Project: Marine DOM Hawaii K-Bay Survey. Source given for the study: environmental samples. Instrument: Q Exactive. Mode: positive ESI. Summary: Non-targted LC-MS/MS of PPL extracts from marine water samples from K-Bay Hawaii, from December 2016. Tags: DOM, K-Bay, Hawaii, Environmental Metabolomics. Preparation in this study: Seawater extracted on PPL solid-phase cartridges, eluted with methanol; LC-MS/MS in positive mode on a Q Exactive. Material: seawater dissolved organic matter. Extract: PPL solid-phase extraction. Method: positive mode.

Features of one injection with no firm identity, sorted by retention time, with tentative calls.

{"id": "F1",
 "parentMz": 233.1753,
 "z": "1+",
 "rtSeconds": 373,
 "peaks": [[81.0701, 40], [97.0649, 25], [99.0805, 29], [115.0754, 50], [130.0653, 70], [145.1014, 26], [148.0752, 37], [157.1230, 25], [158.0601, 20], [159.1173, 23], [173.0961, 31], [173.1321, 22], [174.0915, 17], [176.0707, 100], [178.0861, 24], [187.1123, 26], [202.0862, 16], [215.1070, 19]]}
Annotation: Small ions: 130.0653 C9H8N+. Commonly read as 130.0653 (indole methylene), though other structures fit.

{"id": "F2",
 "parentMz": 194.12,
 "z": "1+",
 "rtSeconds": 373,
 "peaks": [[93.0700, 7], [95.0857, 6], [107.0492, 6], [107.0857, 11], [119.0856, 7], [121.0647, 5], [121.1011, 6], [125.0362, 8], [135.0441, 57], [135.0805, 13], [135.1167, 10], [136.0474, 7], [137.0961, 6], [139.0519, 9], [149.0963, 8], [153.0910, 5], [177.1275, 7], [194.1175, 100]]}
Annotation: No annotation.

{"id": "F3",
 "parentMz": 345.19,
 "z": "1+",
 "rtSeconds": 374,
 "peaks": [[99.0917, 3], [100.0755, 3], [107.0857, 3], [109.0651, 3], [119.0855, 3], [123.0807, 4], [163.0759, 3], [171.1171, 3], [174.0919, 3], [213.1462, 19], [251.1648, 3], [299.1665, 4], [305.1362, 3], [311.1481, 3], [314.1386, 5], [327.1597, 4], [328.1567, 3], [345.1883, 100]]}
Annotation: Small ions: 171.1171 C13H15+, 119.0855 C9H11+, 107.0857 C8H11+, 99.0917 C5H11N2+.

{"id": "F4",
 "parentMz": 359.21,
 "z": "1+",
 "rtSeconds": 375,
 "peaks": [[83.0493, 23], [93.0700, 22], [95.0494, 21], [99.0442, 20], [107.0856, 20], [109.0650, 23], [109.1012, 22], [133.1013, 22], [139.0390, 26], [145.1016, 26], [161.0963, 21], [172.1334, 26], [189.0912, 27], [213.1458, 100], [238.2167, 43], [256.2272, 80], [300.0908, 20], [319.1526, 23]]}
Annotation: Small ions: 145.1016 C11H13+, 133.1013 C10H13+, 109.1012 C8H13+, 107.0856 C8H11+, 93.0700 C7H9+.

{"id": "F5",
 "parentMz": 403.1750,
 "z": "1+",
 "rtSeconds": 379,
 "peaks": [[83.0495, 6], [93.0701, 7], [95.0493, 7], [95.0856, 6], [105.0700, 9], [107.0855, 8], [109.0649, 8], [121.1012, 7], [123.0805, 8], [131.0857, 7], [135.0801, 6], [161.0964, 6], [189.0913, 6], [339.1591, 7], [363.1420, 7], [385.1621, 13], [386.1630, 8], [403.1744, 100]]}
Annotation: Small ions: 131.0857 C10H11+, 121.1012 C9H13+, 107.0855 C8H11+, 105.0700 C8H9+, 95.0856 C7H11+, 93.0701 C7H9+.

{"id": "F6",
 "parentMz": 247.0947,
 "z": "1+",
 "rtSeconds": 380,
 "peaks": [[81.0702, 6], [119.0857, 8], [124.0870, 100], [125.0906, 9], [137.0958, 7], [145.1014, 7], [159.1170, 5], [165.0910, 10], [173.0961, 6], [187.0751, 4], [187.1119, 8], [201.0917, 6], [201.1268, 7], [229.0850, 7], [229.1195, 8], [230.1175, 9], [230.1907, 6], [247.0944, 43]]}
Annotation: Small ions: 159.1170 C12H15+, 145.1014 C11H13+, 119.0857 C9H11+, 81.0702 C6H9+.

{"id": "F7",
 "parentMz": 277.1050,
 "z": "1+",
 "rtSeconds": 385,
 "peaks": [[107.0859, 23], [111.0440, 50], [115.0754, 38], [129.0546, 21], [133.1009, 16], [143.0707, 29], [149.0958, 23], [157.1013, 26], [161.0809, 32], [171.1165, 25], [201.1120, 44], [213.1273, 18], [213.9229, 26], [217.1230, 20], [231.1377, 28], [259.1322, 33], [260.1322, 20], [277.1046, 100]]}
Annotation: Small ions: 157.1013 C12H13+, 107.0859 C8H11+.

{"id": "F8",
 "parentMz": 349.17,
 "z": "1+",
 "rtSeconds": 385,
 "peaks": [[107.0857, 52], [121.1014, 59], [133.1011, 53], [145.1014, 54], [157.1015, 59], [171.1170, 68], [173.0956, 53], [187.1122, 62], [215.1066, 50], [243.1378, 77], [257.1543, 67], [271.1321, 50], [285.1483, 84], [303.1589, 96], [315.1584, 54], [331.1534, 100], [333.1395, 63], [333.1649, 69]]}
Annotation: Likely calcium adduct ion: CaC15H32NO3Cl+. (p = 0.51)

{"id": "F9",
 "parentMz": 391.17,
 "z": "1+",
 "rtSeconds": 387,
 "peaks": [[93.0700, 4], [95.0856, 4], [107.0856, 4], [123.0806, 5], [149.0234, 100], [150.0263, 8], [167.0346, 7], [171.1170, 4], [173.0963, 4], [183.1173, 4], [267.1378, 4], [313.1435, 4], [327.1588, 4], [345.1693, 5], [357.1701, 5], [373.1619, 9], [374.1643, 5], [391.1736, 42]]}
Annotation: Not annotated.

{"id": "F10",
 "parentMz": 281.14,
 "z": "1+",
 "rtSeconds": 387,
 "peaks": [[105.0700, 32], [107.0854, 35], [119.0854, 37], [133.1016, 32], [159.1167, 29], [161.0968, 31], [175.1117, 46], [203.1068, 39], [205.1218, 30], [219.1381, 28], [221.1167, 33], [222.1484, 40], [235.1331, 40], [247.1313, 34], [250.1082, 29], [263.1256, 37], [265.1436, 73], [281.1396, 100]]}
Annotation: Small ions: 133.1016 C10H13+, 105.0700 C8H9+.

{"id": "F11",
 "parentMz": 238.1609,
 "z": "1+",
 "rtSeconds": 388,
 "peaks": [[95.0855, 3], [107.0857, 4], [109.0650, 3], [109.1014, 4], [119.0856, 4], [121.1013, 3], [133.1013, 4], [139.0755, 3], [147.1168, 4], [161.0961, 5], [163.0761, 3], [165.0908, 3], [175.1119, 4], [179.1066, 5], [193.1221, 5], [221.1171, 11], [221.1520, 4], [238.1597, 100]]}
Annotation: Small ions: 147.1168 C11H15+, 133.1013 C10H13+, 121.1013 C9H13+, 119.0856 C9H11+, 109.1014 C8H13+, 107.0857 C8H11+, 95.0855 C7H11+.

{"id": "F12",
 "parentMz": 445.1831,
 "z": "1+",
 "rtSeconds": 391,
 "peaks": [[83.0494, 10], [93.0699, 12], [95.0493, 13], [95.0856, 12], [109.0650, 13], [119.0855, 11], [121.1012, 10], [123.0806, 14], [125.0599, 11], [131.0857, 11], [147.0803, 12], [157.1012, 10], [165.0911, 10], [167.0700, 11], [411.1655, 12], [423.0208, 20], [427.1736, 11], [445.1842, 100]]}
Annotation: Small ions: 157.1012 C12H13+, 131.0857 C10H11+, 121.1012 C9H13+, 119.0855 C9H11+, 95.0856 C7H11+, 93.0699 C7H9+.

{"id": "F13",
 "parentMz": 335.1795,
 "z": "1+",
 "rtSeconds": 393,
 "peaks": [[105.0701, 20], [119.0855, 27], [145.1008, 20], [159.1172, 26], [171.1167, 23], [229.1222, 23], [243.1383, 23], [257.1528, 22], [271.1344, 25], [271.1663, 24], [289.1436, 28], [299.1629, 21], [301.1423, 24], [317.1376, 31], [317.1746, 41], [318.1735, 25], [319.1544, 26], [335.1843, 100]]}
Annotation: Likely calcium adduct ion: CaC14H33NO3S+. (p = 0.58)

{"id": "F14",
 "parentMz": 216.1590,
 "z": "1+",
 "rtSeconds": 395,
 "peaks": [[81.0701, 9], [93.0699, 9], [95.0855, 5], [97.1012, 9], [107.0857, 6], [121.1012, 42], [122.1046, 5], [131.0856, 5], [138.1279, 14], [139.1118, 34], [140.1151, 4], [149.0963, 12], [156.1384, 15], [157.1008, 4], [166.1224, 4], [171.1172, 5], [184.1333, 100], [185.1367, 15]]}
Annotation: Small ions: 138.1279 C9H16N+, 97.1012 C7H13+, 95.0855 C7H11+, 81.0701 C6H9+.

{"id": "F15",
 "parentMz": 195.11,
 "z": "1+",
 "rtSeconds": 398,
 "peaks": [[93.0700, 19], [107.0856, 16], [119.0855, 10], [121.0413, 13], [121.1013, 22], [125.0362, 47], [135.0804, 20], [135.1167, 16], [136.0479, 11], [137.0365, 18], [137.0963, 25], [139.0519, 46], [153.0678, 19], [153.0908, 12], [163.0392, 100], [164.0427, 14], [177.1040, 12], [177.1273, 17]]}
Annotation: No annotation.

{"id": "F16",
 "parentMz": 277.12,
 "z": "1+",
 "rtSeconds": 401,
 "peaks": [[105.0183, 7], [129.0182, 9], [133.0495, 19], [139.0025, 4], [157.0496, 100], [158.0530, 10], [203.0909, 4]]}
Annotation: Small ions: 105.0183 C3H5O4+.

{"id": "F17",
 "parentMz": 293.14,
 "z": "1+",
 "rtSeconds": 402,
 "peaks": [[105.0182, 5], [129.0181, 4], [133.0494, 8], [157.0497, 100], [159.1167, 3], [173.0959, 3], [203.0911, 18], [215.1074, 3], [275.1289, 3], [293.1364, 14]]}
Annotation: Unknown.

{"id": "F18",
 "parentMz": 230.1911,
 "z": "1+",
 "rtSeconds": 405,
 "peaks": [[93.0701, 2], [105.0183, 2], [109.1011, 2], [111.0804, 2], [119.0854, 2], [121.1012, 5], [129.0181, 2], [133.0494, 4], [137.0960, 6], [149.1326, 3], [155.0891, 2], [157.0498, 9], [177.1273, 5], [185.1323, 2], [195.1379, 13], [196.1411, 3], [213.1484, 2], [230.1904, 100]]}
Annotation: Small ions: 149.1326 C11H17+, 121.1012 C9H13+, 93.0701 C7H9+.

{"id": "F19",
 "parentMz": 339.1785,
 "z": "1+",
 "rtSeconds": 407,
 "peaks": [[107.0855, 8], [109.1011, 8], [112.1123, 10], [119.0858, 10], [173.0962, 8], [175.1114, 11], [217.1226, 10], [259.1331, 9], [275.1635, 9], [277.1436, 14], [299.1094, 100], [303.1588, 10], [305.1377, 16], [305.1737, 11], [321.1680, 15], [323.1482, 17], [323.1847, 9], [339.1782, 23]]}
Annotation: Small ions: 119.0858 C9H11+, 112.1123 C7H14N+, 109.1011 C8H13+, 107.0855 C8H11+.

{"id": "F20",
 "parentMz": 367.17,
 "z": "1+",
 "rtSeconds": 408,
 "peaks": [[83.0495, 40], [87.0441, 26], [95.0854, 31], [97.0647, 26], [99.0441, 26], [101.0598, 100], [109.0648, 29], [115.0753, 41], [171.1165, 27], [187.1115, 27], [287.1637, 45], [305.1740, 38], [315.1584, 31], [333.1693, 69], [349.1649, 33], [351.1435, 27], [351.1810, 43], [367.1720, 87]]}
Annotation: Likely metal adduct ion. (p = 0.50)

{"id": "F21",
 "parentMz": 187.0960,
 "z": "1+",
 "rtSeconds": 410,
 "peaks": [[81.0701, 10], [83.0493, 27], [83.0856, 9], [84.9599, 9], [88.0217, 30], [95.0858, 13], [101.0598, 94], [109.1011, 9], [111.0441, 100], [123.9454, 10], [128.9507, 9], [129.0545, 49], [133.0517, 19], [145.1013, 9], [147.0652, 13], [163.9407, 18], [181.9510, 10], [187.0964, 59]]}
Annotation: Small ions: 109.1011 C8H13+, 95.0858 C7H11+, 83.0856 C6H11+, 81.0701 C6H9+.

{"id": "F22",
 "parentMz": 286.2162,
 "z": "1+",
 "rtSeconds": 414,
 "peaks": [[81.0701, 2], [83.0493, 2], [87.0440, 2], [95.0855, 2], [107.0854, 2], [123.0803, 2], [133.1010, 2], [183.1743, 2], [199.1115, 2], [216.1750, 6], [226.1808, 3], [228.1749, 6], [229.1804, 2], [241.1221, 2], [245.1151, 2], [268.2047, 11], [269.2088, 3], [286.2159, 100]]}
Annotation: Small ions: 107.0854 C8H11+, 95.0855 C7H11+, 81.0701 C6H9+.

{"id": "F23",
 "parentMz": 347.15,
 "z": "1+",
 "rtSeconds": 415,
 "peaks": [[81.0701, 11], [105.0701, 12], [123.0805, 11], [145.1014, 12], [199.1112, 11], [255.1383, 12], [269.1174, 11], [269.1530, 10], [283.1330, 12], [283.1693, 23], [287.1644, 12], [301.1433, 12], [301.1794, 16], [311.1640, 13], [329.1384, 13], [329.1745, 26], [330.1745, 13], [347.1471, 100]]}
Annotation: Small ions: 145.1014 C11H13+, 105.0701 C8H9+, 81.0701 C6H9+.

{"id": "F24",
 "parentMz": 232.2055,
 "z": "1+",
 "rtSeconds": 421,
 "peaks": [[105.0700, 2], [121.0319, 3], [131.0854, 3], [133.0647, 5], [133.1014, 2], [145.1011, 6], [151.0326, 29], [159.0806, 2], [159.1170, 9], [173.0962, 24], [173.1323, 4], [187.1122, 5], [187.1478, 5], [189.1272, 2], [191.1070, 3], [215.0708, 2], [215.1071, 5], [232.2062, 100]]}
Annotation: Small ions: 159.1170 C12H15+, 133.1014 C10H13+, 105.0700 C8H9+.

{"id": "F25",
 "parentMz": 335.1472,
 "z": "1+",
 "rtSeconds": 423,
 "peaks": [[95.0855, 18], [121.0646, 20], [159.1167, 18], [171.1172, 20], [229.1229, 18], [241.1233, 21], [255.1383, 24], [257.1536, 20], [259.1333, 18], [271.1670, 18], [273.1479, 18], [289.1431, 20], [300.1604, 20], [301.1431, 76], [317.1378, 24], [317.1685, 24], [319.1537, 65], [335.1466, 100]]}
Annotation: Small ions: 171.1172 C13H15+, 95.0855 C7H11+.
